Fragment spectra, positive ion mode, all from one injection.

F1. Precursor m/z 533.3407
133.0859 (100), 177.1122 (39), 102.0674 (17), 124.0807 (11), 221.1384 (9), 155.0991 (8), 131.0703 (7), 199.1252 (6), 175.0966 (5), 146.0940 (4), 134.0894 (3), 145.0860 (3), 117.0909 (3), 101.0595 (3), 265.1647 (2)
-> By mass alone: 133.0859 C6H13O3+, 131.0703 C6H11O3+. Commonly read as 133.0859 (polyethylene glycol unit), though other structures fit. Observed at 3.0 min.

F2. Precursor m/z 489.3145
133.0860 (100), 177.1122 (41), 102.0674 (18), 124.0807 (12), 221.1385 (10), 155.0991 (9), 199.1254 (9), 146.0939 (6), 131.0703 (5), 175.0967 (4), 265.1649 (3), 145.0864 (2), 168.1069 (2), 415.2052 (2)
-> By mass alone: 133.0860 C6H13O3+, 131.0703 C6H11O3+. Commonly read as 133.0860 (polyethylene glycol unit), though other structures fit. Observed at 3.0 min.

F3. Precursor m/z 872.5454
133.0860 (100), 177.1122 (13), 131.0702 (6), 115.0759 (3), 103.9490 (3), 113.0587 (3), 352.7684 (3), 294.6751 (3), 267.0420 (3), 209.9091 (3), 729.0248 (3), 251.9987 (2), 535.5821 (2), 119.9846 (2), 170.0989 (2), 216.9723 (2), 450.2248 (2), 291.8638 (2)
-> C38H82NO20+; most likely C38H78O20 as [M+NH4]+. No structure assigned. Class: Organooxygen compounds. (p = 0.86). Observed at 3.7 min.
Chance of each structure for C38H78O20 [M+NH4]+: OCCOCCOCCOCCOCCOCCOCCOCCOCCOCCOCCOCCOCCOCCOCCOCCOCCOCCOCCO: 47% | something else: 53%
Peak formulas, by exact mass: 131.0702 C6H11O3+ | 133.0860 C6H13O3+ | 177.1122 C8H17O4+

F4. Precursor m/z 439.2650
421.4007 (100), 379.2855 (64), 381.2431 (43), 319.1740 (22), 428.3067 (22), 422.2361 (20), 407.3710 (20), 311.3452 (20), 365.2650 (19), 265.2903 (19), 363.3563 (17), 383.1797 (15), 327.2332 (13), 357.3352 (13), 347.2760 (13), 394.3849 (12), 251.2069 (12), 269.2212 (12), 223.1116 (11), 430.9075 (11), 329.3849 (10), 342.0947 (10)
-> Mass differences fit C2H2O3 to 365.2650. Observed at 4.4 min.

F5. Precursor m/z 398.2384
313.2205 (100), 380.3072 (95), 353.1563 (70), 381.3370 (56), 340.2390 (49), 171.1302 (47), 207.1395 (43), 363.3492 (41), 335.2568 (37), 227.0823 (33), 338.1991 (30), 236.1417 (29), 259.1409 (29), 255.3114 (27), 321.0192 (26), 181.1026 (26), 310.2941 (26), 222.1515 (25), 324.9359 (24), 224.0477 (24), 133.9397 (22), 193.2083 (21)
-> Tentative composition C17H36NO9+. Another ion of the same compound would help confirm this. Much of the strong signal is not assigned to this ion. Observed at 4.5 min.

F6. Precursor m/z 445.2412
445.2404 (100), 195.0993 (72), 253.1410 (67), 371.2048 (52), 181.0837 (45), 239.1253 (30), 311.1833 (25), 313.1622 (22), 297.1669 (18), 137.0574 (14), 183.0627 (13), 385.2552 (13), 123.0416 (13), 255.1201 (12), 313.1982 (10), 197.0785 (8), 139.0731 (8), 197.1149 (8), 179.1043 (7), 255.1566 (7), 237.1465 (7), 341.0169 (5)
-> Tentative composition C20H38NaO9+. (p = 0.69). Observed at 4.7 min.
Peak formulas, by exact mass: 123.0416 C5H8NaO2+ | 137.0574 C6H10NaO2+ | 139.0731 C6H12NaO2+ | 179.1043 C9H16NaO2+ | 181.0837 C8H14NaO3+ | 183.0627 C7H12NaO4+ | 195.0993 C9H16NaO3+ | 197.0785 C8H14NaO4+ | 197.1149 C9H18NaO3+ | 237.1465 C12H22NaO3+ | 239.1253 C11H20NaO4+ | 253.1410 C12H22NaO4+ loss of C8H16O5 | 255.1201 C11H20NaO5+ loss of C9H18O4 | 255.1566 C12H24NaO4+ loss of C8H14O5 | 297.1669 C14H26NaO5+ loss of C6H12O4 | 311.1833 C15H28NaO5+ loss of C5H10O4 | 313.1622 C14H26NaO6+ loss of C6H12O3 | 313.1982 C15H30NaO5+ loss of C5H8O4 | 445.2404 precursor

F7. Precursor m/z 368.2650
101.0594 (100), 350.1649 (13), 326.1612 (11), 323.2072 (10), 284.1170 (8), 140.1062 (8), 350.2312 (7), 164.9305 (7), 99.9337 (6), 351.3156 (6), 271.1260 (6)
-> Candidate ion formulas, none certain: C17H38NO7+, score 0.39. Observed at 5.9 min.

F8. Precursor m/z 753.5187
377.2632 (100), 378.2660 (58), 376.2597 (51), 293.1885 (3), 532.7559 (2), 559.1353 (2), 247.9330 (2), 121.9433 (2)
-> The ion at 377.2632 would be the monomer if this is a proton-bound dimer. Candidate ion formulas, none certain: C41H74N2O8P+, score 0.12. Observed at 7.5 min.

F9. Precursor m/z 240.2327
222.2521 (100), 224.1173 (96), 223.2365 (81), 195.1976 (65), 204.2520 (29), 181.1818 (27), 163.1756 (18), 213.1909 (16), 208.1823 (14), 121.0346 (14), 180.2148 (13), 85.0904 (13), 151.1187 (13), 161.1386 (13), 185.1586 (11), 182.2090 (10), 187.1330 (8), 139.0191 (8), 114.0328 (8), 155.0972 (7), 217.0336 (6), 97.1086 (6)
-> Tentative composition C15H30NO+. Much of the strong signal is not assigned to this ion. Observed at 8.9 min.

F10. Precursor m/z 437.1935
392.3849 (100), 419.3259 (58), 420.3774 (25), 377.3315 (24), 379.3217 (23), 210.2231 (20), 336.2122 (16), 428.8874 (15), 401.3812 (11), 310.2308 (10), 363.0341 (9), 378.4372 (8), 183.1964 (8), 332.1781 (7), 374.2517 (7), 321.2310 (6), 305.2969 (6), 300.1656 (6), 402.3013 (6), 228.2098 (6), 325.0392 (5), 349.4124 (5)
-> Tentative composition C24H30NaO6+. Much of the strong signal is not assigned to this ion. Observed at 9.0 min.

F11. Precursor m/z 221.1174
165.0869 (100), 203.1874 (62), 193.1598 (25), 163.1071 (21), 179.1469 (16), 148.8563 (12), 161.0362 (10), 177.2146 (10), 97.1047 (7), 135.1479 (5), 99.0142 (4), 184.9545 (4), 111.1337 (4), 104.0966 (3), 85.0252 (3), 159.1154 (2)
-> Ion formula C13H17O3+; adduct and structure open. A better scan would help confirm this. Much of the strong signal is not assigned to this ion. Observed at 10.4 min.

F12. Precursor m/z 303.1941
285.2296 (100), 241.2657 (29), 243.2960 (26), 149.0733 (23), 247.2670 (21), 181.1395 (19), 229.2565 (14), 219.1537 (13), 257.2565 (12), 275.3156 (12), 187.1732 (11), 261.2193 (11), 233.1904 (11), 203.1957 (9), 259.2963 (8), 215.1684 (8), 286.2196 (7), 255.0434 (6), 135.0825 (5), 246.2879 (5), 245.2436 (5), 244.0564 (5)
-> Tentative composition C19H27O3+. A better scan would help confirm this. Much of the strong signal is not assigned to this ion. Observed at 11.4 min.

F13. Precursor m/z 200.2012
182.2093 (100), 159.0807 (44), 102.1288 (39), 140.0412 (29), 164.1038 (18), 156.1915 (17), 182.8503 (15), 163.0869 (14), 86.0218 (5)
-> Tentative composition C12H26NO+. Much of the strong signal is not assigned to this ion. Observed at 12.7 min.

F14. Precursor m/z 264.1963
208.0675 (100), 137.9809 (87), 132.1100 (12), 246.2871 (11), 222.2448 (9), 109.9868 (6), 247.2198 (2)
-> Ion formula C16H26NO2+; adduct and structure open. A better scan would help confirm this. Much of the strong signal is not assigned to this ion. Observed at 13.7 min.

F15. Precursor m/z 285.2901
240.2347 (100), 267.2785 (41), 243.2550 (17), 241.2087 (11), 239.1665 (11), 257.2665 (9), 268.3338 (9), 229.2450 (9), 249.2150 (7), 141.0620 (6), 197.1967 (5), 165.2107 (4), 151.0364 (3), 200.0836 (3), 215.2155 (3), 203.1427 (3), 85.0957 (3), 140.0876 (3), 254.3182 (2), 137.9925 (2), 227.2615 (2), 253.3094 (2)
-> Tentative composition C17H37N2O+. Much of the strong signal is not assigned to this ion. Observed at 14.3 min.

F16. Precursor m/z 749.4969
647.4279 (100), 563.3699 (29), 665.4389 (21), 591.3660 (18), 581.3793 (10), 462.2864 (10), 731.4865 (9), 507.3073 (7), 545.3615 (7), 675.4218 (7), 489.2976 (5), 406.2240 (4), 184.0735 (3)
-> Candidate ion formulas, none certain: C41H69N2O10+, score 0.41. Observed at 15.3 min.

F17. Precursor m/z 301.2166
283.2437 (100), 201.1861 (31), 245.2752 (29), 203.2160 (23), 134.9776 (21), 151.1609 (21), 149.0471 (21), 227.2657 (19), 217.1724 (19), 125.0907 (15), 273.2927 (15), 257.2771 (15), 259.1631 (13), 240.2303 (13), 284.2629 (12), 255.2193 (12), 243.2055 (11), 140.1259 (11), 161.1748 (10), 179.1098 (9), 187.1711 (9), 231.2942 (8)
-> Ion formula C20H29O2+; adduct and structure open. A better scan would help confirm this. Much of the strong signal is not assigned to this ion. Observed at 15.5 min.

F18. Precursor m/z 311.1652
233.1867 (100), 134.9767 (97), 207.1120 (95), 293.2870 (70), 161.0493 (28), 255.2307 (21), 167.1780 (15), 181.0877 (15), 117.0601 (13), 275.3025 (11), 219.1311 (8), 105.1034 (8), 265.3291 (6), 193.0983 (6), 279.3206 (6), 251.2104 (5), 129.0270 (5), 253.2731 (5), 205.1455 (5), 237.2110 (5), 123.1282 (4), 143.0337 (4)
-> Ion formula C20H23O3+; adduct and structure open. A better scan would help confirm this. Much of the strong signal is not assigned to this ion. Observed at 16.3 min.

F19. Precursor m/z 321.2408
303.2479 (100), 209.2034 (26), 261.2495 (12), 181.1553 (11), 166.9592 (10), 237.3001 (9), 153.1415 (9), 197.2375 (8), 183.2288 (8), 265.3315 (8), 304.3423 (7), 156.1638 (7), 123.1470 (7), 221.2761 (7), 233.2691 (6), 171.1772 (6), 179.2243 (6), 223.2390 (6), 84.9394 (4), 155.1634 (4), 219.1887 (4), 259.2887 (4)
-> Tentative composition C18H34NaO3+. Another ion of the same compound would help confirm this. Much of the strong signal is not assigned to this ion. Observed at 16.4 min.

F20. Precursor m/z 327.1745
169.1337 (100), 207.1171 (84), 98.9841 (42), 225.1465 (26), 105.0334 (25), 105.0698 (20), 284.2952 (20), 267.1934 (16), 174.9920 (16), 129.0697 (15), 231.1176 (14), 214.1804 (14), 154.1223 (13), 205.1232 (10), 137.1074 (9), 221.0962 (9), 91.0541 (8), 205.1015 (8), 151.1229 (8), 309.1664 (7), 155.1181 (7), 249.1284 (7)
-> Tentative composition C24H23O+. Observed at 16.5 min.

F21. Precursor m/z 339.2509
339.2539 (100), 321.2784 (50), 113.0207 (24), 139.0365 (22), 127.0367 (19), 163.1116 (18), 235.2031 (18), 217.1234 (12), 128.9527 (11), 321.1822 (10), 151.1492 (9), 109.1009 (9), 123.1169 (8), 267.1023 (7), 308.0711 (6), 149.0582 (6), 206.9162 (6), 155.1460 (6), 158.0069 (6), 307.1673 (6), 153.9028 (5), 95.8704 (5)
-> By mass alone: 123.1169 C9H15+, 109.1009 C8H13+. Observed at 17.9 min.

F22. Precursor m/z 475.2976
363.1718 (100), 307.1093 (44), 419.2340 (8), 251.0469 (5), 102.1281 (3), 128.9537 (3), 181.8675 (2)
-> Tentative composition C28H44O4P+. The call may need more than this one scan. (p = 0.66). Observed at 18.7 min.
Chance of each structure for C28H43O4P [M+H]+: bis(2,4-ditert-butylphenyl) hydrogen phosphate, CC(C)(C)c1ccc(OP(=O)(O)Oc2ccc(C(C)(C)C)cc2C(C)(C)C)c(C(C)(C)C)c1: 22% | bis(3,5-ditert-butyl-4-hydroxyphenyl)phosphinic acid, CC(C)(C)c1cc(P(=O)(O)c2cc(C(C)(C)C)c(O)c(C(C)(C)C)c2)cc(C(C)(C)C)c1O: 4% | CC(C)(C)c1cc(-c2cc(C(C)(C)C)cc(C(C)(C)C)c2OP(O)O)c(O)c(C(C)(C)C)c1: 3% | bis(3,5-ditert-butylphenyl) hydrogen phosphate, CC(C)(C)c1cc(OP(=O)(O)Oc2cc(C(C)(C)C)cc(C(C)(C)C)c2)cc(C(C)(C)C)c1: 3% | something else: 68%
Peak formulas, by exact mass: 251.0469 C12H12O4P+ | 307.1093 C16H20O4P+ loss of C12H24 | 363.1718 C20H28O4P+ loss of C8H16 | 419.2340 C24H36O4P+ loss of C4H8

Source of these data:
Species: Homo sapiens
Acquired on: LTQ Orbitrap Velos
Study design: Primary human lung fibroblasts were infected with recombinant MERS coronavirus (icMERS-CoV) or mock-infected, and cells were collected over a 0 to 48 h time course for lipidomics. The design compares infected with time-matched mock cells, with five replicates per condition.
Time: 0 h
Method: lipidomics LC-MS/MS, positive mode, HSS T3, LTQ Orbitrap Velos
Material: primary lung fibroblasts
Treatment: icMERS-CoV infection
Data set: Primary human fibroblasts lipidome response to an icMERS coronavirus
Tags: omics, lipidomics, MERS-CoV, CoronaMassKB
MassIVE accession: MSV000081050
